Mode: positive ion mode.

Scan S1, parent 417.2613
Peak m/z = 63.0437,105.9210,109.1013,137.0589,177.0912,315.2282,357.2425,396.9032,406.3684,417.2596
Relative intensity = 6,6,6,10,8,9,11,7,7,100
ann = C2H7O2+,-,C8H13+,C8H9O2+,C11H13O2+,-,C23H33O3+ (H5NaO2 lost),-,-,C23H38NaO5+ (precursor)
Which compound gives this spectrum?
Ion formula probably C23H38NaO5+. Retention time: 5.6 min.

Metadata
Source: Homo sapiens
Mass spectrometer: Q Exactive
Study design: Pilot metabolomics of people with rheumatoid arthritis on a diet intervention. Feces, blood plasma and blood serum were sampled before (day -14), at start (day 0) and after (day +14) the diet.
Time: 14 days before diet
Clinical group: rheumatoid arthritis
Treatment: Rox diet
Material: feces
Data set: Pilot Data - Human Rheumatoid arthritis
Keywords: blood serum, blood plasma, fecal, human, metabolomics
